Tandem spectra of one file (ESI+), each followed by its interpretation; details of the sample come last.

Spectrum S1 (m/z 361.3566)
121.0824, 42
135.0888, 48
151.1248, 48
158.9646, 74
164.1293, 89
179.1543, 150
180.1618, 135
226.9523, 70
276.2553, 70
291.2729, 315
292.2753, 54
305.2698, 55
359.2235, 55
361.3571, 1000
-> Best ion formula, uncertain: C24H45N2+. A better scan would help confirm this. Eluted at 567 s.

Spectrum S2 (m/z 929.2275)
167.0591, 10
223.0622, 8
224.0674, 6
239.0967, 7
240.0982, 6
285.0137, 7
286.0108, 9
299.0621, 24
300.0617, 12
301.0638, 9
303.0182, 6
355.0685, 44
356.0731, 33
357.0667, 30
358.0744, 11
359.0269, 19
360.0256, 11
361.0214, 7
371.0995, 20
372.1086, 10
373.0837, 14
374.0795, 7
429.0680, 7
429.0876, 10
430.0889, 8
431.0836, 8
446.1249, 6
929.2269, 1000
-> Likely siloxane background ion. Eluted at 579 s.

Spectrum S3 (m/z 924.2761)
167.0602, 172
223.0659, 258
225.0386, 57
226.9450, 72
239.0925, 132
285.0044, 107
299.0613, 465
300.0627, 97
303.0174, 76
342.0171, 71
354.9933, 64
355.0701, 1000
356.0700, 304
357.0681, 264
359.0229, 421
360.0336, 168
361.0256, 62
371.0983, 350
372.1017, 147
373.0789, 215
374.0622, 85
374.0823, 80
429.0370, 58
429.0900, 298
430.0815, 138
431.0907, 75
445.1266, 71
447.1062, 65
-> Likely siloxane background ion. Eluted at 580 s.

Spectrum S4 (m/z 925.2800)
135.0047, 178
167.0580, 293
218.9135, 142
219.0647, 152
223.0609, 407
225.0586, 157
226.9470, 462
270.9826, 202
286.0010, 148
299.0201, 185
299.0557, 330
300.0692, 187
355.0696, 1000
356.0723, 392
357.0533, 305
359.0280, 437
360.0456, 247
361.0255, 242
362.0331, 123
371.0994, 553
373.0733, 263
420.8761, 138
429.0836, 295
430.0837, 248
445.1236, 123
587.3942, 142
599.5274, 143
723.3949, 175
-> Likely siloxane background ion. A better scan would help confirm this. Eluted at 582 s.

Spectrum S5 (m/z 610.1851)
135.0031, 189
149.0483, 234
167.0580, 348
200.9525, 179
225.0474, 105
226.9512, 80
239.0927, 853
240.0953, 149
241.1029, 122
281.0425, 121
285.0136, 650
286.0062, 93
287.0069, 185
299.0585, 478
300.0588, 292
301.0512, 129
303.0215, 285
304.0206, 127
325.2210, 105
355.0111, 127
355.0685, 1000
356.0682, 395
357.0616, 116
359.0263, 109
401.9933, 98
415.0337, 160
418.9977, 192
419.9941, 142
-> Likely siloxane background ion. A better scan would help confirm this. Eluted at 583 s.

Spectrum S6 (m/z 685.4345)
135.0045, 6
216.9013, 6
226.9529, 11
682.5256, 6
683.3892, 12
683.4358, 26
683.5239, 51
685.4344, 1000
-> Best ion formula, uncertain: C42H63NaO4P+. Another ion of the same compound would help confirm this. Eluted at 584 s.

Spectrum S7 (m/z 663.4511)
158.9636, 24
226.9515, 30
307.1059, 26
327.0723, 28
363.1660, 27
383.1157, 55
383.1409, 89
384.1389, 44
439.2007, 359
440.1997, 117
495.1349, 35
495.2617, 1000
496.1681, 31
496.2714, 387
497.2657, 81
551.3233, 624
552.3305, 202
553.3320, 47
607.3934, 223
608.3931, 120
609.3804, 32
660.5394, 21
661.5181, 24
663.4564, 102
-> Ion formula C42H64O4P+; adduct and structure open. A better scan would help confirm this. Eluted at 586 s.

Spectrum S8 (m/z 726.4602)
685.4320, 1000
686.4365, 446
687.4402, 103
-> Tentative formulas, best first: C35H68NO14+ 0.51. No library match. Eluted at 587 s.

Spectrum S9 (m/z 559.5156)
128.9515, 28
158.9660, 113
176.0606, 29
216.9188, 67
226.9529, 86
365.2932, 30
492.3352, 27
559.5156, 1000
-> Likely inorganic or metal-containing ion. Eluted at 591 s.

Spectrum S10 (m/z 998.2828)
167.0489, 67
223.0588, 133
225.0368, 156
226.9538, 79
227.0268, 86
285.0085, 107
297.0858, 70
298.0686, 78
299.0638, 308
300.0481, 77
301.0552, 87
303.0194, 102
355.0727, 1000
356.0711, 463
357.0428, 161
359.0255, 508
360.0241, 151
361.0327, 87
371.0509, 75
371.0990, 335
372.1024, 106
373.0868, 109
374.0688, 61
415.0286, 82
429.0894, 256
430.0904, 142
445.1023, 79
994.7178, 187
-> Likely siloxane background ion. Eluted at 608 s.

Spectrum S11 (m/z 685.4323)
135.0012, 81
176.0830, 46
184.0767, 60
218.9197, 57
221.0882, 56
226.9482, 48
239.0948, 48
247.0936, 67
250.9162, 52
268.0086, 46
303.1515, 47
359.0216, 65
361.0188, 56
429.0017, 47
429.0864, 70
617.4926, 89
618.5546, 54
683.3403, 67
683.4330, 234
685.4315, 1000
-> Likely siloxane background ion. A better scan would help confirm this. Eluted at 616 s.

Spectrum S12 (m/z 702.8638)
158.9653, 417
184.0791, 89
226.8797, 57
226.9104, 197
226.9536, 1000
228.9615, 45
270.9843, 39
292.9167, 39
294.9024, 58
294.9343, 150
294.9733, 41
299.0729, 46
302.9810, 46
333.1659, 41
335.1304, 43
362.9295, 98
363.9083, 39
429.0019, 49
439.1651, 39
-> Reads as salt cluster ion (C10O10F15Na6+). Eluted at 633 s.

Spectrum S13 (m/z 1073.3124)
167.0500, 245 <C12H7O+>
223.0623, 151 <C11H11O5+>
224.0677, 142
225.0457, 174
226.9493, 322
239.0934, 122 <C12H15O5+>
297.0832, 188 <C10H17O10+>
299.0565, 688 <C16H11O6+>
300.0611, 183
301.0504, 165
355.0733, 1000
356.0656, 556
357.0440, 155 <C14H13O11+>
357.0689, 155
358.9752, 158 <C8H7O16+>
359.0256, 447 <C13H11O12+>
371.1054, 374 <C27H15O2+>
372.1163, 139
373.0848, 280
374.0608, 115
415.0385, 231
429.0837, 299 <C21H17O10+>
431.0643, 159
431.0919, 146
445.1008, 195
447.1212, 212
505.1202, 116
868.6688, 170
-> Best ion formula, uncertain: C50H57O26+. Eluted at 643 s.

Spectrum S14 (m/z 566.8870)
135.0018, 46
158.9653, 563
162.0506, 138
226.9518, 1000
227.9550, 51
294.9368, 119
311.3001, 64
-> Reads as salt cluster ion (C8O8F12Na5+). Eluted at 647 s.

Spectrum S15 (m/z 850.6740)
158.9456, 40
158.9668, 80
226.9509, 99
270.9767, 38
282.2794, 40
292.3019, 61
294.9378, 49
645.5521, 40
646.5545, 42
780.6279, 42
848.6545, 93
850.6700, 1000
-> Best ion formula, uncertain: C48H93NNaO9+. Another ion of the same compound would help confirm this. Eluted at 652 s.

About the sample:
Source given for the study: animalia
MS platform: maXis
Preparation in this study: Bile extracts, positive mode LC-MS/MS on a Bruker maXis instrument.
Method: positive mode LC-MS/MS, maXis
Material: bile
Title: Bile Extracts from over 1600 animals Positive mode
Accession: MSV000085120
